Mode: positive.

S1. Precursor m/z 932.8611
m/z 95.0855, Int. 50 [C7H11+]
m/z 97.1011, Int. 32 [C7H13+]
m/z 109.1012, Int. 42 [C8H13+]
m/z 607.5603, Int. 25
m/z 608.5676, Int. 45
m/z 631.5645, Int. 37 [C41H75O4+]
m/z 632.5684, Int. 100
m/z 634.5847, Int. 36
m/z 660.5978, Int. 30 [C42H78NO4+]
m/z 662.6148, Int. 47
Annotation: The ion is C59H114NO6+. (p = 0.98). Observed at 73.0 min.

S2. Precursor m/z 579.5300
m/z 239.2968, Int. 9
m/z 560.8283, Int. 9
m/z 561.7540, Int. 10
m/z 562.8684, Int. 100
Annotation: The ion is C37H71O4+. This scan alone may not settle the call. Observed at 73.1 min.

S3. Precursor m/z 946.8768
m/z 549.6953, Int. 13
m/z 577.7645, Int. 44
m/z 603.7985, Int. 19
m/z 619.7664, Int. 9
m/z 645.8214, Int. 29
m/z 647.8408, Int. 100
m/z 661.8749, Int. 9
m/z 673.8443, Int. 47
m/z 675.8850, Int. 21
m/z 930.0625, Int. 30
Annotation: Best ion formula, uncertain: C60H116NO6+. Observed at 73.1 min.

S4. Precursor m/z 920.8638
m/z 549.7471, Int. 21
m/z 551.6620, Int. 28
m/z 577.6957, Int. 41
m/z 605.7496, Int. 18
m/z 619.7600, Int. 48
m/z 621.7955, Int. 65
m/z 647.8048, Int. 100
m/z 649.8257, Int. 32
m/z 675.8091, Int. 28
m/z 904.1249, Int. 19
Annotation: Best ion formula, uncertain: C58H114NO6+. Observed at 73.1 min.

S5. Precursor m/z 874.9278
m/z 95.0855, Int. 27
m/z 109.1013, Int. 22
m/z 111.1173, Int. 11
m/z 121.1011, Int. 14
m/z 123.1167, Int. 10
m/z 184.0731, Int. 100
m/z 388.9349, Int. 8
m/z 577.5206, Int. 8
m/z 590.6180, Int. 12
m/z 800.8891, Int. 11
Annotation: Low-mass fragments fit 123.1167 C9H15+, 121.1011 C9H13+, 111.1173 C8H15+, 109.1013 C8H13+, 95.0855 C7H11+. Observed at 73.1 min.

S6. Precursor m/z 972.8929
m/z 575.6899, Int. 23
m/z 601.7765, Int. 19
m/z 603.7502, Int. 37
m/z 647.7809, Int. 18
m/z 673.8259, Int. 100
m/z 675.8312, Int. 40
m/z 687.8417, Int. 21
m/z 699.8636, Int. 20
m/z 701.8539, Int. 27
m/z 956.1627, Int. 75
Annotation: Best ion formula, uncertain: C62H118NO6+. Observed at 73.2 min.

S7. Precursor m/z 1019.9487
m/z 95.0855, Int. 14 [C7H11+]
m/z 109.1012, Int. 14 [C8H13+]
m/z 135.1171, Int. 9 [C10H15+]
m/z 147.1167, Int. 10 [C11H15+]
m/z 149.1324, Int. 8 [C11H17+]
m/z 161.1322, Int. 12 [C12H17+]
m/z 369.3512, Int. 30 [C27H45+]
m/z 689.6221, Int. 10 [C48H81O2+]
m/z 737.6969, Int. 11 [C54H89+]
m/z 1019.9485, Int. 100 [precursor]
Annotation: Likely formula C72H122O2 ([M+H]+, ion C72H123O2+). (p = 0.75). Observed at 73.3 min.
Chance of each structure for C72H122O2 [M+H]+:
CC(C)CCCC(C)C1CCC2C3CC=C4CC(CCCCCCCCC=CCCCCCCCC(=O)OC5CCC6(C)C(=CCC7C6CCC6(C)C(C(C)CCCC(C)C)CCC76)C5)CCC4(C)C3CCC12C: 0.42
not listed: 0.58

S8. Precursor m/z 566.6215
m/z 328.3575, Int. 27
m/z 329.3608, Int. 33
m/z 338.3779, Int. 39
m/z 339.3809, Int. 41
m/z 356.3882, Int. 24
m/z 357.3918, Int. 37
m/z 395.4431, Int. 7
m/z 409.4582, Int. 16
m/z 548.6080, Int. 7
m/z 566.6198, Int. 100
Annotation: Best ion formula, uncertain: C38H80NO+. Observed at 73.4 min.

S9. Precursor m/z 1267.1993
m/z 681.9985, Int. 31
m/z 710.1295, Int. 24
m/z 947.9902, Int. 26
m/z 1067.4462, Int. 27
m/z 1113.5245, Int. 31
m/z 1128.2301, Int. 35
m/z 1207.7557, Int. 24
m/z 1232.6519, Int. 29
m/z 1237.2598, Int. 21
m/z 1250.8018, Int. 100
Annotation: Best ion formula, uncertain: C86H156NO4+. This ion alone may not settle the call. Some main peaks are unassigned, so the spectrum may be mixed. Observed at 73.4 min.

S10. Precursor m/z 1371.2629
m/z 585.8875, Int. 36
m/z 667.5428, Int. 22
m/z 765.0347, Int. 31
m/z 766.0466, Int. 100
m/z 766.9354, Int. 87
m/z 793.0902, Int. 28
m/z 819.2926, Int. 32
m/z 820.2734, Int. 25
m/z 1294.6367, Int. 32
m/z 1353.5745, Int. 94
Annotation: Best ion formula, uncertain: C94H164NO4+. This ion alone may not settle the call. Some main peaks are unassigned, so the spectrum may be mixed. Observed at 73.5 min.

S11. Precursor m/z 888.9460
m/z 97.1011, Int. 33 [C7H13+]
m/z 111.1171, Int. 36 [C8H15+]
m/z 155.1180, Int. 35
m/z 267.2672, Int. 74 [C18H35O+]
m/z 282.2815, Int. 34 [C18H36NO+]
m/z 284.2951, Int. 41 [C18H38NO+]
m/z 295.2983, Int. 42 [C20H39O+]
m/z 323.3310, Int. 60 [C22H43O+]
m/z 356.3869, Int. 33 [C23H50NO+]
m/z 604.6400, Int. 100 [C41H82NO+]
Annotation: Best ion formula, uncertain: C60H122NO2+. (p = 0.51). Observed at 73.6 min.

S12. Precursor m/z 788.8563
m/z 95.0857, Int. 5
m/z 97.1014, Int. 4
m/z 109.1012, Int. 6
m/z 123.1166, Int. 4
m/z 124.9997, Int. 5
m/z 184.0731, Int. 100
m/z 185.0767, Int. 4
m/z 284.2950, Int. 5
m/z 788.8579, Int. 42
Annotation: Low-mass fragments fit 109.1012 C8H13+, 95.0857 C7H11+. Observed at 73.6 min.

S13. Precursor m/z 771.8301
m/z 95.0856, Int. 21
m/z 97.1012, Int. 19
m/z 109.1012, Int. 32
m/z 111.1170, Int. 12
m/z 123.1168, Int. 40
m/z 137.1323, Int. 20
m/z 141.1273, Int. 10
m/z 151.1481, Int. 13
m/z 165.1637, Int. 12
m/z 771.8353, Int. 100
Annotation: Low-mass fragments fit 165.1637 C12H21+, 151.1481 C11H19+, 137.1323 C10H17+, 123.1168 C9H15+, 111.1170 C8H15+, 109.1012 C8H13+, 97.1012 C7H13+, 95.0856 C7H11+. Observed at 73.7 min.

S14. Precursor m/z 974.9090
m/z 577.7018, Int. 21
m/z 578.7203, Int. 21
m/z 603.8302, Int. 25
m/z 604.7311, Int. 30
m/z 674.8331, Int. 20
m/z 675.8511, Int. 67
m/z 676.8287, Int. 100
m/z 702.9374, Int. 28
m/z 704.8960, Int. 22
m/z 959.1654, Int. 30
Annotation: Best ion formula, uncertain: C62H120NO6+. Observed at 73.7 min.

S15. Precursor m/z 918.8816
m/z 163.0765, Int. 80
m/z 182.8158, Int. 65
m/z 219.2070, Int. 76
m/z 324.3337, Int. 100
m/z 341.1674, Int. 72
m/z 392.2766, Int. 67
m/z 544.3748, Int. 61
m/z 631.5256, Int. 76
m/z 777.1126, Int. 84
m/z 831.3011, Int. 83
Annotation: Best ion formula, uncertain: C59H116NO5+. Observed at 73.7 min.

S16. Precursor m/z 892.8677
m/z 173.0953, Int. 7 [C12H13O+]
m/z 197.9459, Int. 5
m/z 201.1271, Int. 100 [C14H17O+]
m/z 202.1307, Int. 22
m/z 219.1377, Int. 13 [C14H19O2+]
m/z 264.2692, Int. 5 [C18H34N+]
m/z 364.1349, Int. 5
m/z 708.4460, Int. 5
m/z 780.1777, Int. 5
m/z 832.9212, Int. 6
Annotation: Best ion formula, uncertain: C57H114NO5+. Observed at 73.7 min.

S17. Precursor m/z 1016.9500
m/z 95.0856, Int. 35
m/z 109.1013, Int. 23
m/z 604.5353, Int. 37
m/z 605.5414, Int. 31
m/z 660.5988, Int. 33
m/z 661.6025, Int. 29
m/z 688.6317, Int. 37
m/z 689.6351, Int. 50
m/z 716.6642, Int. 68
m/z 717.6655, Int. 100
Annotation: Best ion formula, uncertain: C65H124NO6+. What was isolated is the M+2 isotope of that ion. (p = 0.60). Observed at 73.8 min.

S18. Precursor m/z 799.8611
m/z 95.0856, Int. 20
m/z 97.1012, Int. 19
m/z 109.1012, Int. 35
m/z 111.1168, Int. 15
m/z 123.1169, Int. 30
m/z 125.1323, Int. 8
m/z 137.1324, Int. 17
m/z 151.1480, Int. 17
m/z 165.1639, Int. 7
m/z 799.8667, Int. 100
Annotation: Low-mass fragments fit 165.1639 C12H21+, 151.1480 C11H19+, 137.1324 C10H17+, 125.1323 C9H17+, 123.1169 C9H15+, 111.1168 C8H15+, 109.1012 C8H13+, 97.1012 C7H13+, 95.0856 C7H11+. Observed at 73.8 min.

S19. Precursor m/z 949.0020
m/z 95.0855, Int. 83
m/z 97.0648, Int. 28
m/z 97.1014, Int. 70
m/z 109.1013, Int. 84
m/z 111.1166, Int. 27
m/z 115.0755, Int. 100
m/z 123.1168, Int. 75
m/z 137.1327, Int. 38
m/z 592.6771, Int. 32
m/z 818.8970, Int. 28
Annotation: Low-mass fragments fit 137.1327 C10H17+, 123.1168 C9H15+, 111.1166 C8H15+, 109.1013 C8H13+, 97.1014 C7H13+, 95.0855 C7H11+. Observed at 73.8 min.

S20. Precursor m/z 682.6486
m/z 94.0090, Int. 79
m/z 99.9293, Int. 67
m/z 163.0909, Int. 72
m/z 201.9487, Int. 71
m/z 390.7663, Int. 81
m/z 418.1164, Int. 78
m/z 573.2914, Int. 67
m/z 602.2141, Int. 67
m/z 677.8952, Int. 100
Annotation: Best ion formula, uncertain: C46H84NO2+. This scan alone may not settle the call. Observed at 73.9 min.

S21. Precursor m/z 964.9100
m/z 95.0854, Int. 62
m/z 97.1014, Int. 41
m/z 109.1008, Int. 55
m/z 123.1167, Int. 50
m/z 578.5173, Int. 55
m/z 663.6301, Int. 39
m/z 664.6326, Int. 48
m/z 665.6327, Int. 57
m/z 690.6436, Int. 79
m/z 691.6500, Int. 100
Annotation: Low-mass fragments fit 123.1167 C9H15+, 109.1008 C8H13+, 97.1014 C7H13+, 95.0854 C7H11+. Observed at 73.9 min.

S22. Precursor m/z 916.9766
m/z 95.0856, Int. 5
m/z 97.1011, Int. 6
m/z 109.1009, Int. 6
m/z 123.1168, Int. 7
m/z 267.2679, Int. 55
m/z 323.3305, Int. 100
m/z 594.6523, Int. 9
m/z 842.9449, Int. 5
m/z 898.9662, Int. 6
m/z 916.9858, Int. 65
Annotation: Low-mass fragments fit 123.1168 C9H15+, 109.1009 C8H13+, 97.1011 C7H13+. Observed at 73.9 min.

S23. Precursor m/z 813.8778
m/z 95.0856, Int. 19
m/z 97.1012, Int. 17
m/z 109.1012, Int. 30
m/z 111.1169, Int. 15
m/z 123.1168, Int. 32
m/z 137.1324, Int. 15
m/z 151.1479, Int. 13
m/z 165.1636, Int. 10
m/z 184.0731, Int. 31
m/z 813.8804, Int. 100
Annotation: Low-mass fragments fit 165.1636 C12H21+, 151.1479 C11H19+, 137.1324 C10H17+, 123.1168 C9H15+, 111.1169 C8H15+, 109.1012 C8H13+, 97.1012 C7H13+, 95.0856 C7H11+. Observed at 73.9 min.

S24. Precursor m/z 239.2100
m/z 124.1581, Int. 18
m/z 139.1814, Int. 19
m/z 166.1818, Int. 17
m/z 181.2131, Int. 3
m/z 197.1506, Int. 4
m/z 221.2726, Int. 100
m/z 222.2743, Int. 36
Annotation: The ion is C14H27N2O+. This scan alone may not settle the call. Some main peaks are unassigned, so the spectrum may be mixed. Observed at 74.0 min.

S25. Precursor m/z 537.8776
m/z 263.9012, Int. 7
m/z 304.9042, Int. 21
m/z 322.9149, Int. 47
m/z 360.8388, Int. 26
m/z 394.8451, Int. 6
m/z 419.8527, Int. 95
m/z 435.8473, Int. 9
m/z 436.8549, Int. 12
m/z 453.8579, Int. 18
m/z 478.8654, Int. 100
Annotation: Likely inorganic or metal-containing ion. (p = 0.80). Observed at 74.0 min.

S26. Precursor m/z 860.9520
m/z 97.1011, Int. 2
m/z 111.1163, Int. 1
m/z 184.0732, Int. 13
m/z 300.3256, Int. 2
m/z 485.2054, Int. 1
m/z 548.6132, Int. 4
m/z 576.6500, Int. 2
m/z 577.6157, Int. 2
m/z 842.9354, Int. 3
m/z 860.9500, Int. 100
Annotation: Low-mass fragments fit 111.1163 C8H15+, 97.1011 C7H13+. Observed at 74.1 min.

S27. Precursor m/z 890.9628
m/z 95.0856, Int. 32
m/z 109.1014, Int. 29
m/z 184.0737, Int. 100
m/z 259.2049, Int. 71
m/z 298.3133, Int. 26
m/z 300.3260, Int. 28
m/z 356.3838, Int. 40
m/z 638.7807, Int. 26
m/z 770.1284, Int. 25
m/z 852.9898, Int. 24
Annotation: Low-mass fragments fit 109.1014 C8H13+, 95.0856 C7H11+. Observed at 74.1 min.

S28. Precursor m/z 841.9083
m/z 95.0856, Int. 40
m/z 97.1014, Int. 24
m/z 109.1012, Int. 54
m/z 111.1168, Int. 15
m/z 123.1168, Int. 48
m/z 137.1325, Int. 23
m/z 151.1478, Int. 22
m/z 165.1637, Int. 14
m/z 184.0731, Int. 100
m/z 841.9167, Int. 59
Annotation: Low-mass fragments fit 165.1637 C12H21+, 151.1478 C11H19+, 137.1325 C10H17+, 123.1168 C9H15+, 111.1168 C8H15+, 109.1012 C8H13+, 97.1014 C7H13+, 95.0856 C7H11+. Observed at 74.5 min.

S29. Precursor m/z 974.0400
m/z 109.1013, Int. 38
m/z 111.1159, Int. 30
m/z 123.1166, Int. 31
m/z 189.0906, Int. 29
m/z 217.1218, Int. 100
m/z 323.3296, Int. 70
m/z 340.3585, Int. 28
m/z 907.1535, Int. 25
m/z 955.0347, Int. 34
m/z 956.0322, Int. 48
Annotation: Precursor loses H2O to 956.0322. Low-mass fragments fit 123.1166 C9H15+, 111.1159 C8H15+, 109.1013 C8H13+. Observed at 74.5 min.

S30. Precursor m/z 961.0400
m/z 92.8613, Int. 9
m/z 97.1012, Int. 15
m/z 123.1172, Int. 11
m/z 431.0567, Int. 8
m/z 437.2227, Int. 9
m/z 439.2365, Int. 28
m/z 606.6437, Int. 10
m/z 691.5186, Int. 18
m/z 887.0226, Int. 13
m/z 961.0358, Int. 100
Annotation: Low-mass fragments fit 123.1172 C9H15+, 97.1012 C7H13+. Observed at 74.5 min.

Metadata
Sample origin: Homo sapiens
Instrument: LTQ Orbitrap Velos
Material: primary human airway epithelial cells
Time: 0 h
Treatment: icMERS-CoV infection
Method: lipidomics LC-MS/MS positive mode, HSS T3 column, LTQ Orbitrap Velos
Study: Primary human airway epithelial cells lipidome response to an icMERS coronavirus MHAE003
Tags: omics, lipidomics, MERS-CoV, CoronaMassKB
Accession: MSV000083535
